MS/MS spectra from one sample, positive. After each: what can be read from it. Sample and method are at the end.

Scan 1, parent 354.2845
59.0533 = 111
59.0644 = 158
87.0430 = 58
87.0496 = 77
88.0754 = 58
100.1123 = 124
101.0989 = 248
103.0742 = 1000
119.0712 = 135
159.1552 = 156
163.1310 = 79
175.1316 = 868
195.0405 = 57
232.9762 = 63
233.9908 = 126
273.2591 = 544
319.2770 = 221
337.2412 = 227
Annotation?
Low-mass fragments fit 119.0712 C5H11O3+, 100.1123 C6H14N+, 88.0754 C4H10NO+, 87.0430 C4H7O2+. Retention 267 s.

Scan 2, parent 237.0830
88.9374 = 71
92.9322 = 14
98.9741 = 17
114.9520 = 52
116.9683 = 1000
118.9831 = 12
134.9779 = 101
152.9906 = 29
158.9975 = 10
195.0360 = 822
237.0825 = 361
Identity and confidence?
Likely calcium adduct ion: CaC8H21O3S+. Retention 272 s.

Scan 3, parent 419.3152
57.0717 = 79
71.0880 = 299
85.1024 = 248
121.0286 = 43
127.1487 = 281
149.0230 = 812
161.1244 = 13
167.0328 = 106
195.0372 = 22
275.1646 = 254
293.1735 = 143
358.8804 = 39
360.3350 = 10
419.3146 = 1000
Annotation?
Likely Diisononyl phthalate, CC(C)CCCCCCOC(=O)c1ccccc1C(=O)OCCCCCCC(C)C or a close isomer (C26H42O4, [M+H]+). Likely class: Benzene and substituted derivatives. Retention 290 s.
Possible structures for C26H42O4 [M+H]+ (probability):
  Diisononyl phthalate, CC(C)CCCCCCOC(=O)c1ccccc1C(=O)OCCCCCCC(C)C, p=0.76
  Bis(3,5,5-trimethylhexyl) phthalate, CC(CCOC(=O)c1ccccc1C(=O)OCCC(C)CC(C)(C)C)CC(C)(C)C, p=0.08
  other, p=0.16

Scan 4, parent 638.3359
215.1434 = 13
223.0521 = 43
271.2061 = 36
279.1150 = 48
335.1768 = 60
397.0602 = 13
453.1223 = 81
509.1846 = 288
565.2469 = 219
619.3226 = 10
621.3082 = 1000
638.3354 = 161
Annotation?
Mass differences fit NH3 to 621.3082. Best ion formula, uncertain: C33H54NO7P2+. Retention 297 s.
Possible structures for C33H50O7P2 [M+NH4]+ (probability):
  CC(C)(C)c1ccc(OP2OCC3(CO2)COP(=O)(Oc2ccc(C(C)(C)C)cc2C(C)(C)C)OC3)c(C(C)(C)C)c1, p=0.39
  other, p=0.61

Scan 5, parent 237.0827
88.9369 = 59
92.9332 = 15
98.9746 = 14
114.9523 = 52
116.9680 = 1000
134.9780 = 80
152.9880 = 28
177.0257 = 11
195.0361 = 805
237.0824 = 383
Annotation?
Likely calcium adduct ion: CaC8H21O3S+. Retention 306 s.

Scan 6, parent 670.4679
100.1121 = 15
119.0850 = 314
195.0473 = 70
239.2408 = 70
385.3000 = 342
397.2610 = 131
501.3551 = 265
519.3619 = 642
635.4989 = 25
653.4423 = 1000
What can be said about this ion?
Mass differences fit NH3 to 653.4423. Best ion formula, uncertain: C40H64NO7+. Retention 314 s.

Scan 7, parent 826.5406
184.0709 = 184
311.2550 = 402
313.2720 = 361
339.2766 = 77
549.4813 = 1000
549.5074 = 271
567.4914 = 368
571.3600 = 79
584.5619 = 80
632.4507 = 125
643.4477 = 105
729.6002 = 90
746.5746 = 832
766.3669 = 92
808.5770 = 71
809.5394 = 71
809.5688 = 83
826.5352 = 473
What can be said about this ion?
Mass differences fit HPO3 to 746.5746. Best ion formula, uncertain: C41H81NO13P+. Retention 321 s.

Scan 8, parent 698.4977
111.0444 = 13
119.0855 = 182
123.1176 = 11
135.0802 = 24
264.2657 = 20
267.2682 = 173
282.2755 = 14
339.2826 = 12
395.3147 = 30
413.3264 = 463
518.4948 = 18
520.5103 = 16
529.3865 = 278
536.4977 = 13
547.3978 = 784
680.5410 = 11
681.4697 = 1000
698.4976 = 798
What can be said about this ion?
Main product ions: 681.4697 C42H65O7+, 547.3978 C33H55O6+. Best ion formula, uncertain: C42H68NO7+. Retention 357 s.
Possible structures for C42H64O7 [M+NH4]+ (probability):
  CCCCCCCCCCCCCCCCCC(=O)OCC(O)C1OC(c2ccc(C)c(C)c2)OC2COC(c3ccc(C)c(C)c3)OC21, p=0.23
  other, p=0.77

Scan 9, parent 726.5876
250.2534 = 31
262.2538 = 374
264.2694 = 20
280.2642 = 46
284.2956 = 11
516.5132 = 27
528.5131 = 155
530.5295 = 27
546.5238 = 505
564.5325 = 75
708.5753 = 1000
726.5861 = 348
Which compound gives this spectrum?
Mass differences fit C6H12O6 to 546.5238. Fragment formulas: 708.5753 C42H78NO7+, 546.5238 C36H68NO2+. A weak lead: HexCer 36:2;O2, C42H79NO8, [M+H]+. Retention 385 s.

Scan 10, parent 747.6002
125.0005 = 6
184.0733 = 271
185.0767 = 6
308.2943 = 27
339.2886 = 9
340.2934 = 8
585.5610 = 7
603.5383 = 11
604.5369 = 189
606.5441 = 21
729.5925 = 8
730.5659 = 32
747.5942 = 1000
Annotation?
Candidate ion formulas, none certain: C41H84N2O7P+ 0.58. The first would be C41H83N2O7P as [M+H]+. Under C41H84N2O7P+: assigned ions: 308.2943 C20H38NO+, 184.0733 C5H15NO4P+. Retention 387 s.

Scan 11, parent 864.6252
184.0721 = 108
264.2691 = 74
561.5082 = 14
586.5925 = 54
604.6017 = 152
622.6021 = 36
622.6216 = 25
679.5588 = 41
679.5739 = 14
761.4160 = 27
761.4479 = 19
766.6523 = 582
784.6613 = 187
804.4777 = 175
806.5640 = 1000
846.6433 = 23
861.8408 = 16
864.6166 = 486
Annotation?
Best ion formula, uncertain: C46H90NO11S+. A better scan would help confirm this. Retention 399 s.

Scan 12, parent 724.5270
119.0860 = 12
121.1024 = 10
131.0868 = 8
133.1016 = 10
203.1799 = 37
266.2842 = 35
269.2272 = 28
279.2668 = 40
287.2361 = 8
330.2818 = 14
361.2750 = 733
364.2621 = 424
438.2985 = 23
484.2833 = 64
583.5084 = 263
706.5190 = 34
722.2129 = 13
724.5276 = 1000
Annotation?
Mass differences fit C2H8NO4P to 583.5084. A weak lead: PE O-36:5, C41H74NO7P, [M+H]+. Retention 407 s.

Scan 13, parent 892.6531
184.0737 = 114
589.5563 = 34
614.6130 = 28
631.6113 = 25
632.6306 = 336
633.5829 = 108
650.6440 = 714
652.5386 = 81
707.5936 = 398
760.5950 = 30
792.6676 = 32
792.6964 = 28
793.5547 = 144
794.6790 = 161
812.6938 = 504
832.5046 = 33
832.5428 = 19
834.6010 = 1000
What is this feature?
Composition C48H94NO11S+; not identified further. Retention 420 s.

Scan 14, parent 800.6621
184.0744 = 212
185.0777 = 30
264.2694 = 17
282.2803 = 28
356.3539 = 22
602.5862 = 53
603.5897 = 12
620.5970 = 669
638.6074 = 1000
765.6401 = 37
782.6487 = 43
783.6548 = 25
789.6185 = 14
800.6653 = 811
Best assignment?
Mass differences fit C6H12O6 to 620.5970. Assigned ions: 638.6074 C40H80NO4+, 620.5970 C40H78NO3+. Likely the lipid HexCer 40:1;O3 (C46H89NO9, [M+H]+). Retention 457 s.

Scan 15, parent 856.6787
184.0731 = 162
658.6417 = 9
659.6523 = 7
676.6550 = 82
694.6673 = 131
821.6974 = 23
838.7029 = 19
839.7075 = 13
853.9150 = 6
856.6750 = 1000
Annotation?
Best ion formula, uncertain: C49H95NO8P+. Retention 507 s.

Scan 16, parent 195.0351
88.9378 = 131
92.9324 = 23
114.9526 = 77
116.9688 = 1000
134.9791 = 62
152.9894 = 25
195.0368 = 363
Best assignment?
Likely inorganic or metal-containing ion. Retention 529 s.

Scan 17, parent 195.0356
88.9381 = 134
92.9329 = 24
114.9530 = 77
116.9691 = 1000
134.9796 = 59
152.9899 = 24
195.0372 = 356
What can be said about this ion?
Likely inorganic or metal-containing ion. Retention 544 s.

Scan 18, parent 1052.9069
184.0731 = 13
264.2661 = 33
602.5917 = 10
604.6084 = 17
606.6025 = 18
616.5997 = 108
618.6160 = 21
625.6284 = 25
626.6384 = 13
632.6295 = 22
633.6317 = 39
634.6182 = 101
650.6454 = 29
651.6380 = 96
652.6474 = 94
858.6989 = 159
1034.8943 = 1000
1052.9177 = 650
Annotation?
Mass differences fit H2O to 1034.8943. Likely formula C63H121NO10 ([M+H]+, ion C63H122NO10+). Likely class: Sphingolipids. Retention 597 s.
Possible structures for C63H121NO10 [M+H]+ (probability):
  CCCCCCCCCCCCC=CC(O)C(COC1OC(CO)C(O)C(O)C1OC(=O)CCCCCCCCCCCCCCC)NC(=O)C(O)CCCCCCCCCCCCCCCCCCCCCC, p=0.18
  CCCCCCCCCCCCCC=CC(O)C(COC1OC(CO)C(O)C(O)C1OC(=O)CCCCCCCCCCCCCCC)NC(=O)C(O)CCCCCCCCCCCCCCCCCCCCC (in silico), p=0.08
  other, p=0.74

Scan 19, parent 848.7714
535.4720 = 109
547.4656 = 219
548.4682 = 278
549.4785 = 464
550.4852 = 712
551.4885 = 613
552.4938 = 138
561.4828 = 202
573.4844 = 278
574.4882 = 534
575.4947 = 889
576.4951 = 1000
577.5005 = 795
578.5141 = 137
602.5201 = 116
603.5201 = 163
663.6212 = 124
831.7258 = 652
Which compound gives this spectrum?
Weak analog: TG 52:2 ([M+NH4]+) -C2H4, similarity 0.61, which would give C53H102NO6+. Retention 603 s.

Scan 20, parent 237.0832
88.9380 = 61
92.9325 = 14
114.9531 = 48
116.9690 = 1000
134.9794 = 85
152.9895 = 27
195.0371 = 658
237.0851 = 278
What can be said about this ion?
Likely calcium adduct ion: CaC8H21O3S+. Retention 667 s.

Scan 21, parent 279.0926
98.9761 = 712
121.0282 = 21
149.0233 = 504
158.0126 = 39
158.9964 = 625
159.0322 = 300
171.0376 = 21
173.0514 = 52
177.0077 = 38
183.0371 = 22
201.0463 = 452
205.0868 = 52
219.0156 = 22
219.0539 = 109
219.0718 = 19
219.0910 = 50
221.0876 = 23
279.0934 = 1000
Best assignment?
Mass differences fit C6H6 to 201.0463. Composition C18H16OP+; not identified further. Much of the strong signal is not assigned to this ion. Retention 672 s.

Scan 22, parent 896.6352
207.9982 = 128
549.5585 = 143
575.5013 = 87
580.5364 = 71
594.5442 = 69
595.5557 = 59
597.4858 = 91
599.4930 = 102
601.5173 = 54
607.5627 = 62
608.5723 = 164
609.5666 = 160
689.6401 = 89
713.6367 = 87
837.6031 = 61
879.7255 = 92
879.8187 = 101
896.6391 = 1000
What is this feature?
Likely the lipid PS 42:1 (C48H92NO10P, [M+Na]+). Another ion of the same compound would help confirm this. Retention 673 s.

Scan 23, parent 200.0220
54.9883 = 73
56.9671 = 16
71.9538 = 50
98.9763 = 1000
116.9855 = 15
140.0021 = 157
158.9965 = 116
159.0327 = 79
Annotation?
Likely calcium adduct ion: CaC6H10NO4+. Retention 1085 s.

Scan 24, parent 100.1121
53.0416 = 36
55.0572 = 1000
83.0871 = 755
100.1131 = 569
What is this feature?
Composition C6H14N+; not identified further. Retention 1097 s.

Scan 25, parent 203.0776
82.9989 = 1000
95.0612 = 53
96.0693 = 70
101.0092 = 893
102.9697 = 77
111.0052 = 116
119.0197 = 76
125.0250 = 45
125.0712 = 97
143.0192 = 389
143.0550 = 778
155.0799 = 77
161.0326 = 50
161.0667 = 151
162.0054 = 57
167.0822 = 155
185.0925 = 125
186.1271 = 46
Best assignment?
Mass differences fit C2H2O to 161.0667. Retention 1119 s.

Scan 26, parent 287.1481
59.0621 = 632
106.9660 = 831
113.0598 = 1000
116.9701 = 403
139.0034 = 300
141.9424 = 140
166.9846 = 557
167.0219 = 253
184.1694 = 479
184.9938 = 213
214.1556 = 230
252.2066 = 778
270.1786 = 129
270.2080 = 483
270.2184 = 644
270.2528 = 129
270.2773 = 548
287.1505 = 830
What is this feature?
Likely C=C(C)C(=O)OCCOCCOCCOC(=O)C(=C)C (C14H22O6, [M+H]+). Retention 1172 s.

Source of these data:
Sample origin: Mus musculus
Method: QTOF positive mode
Genotype: wild type
Treatment: control diet
Time: 36 weeks of age
Material: sciatic nerve
Strain: BL6 (C57BL/6J)
Data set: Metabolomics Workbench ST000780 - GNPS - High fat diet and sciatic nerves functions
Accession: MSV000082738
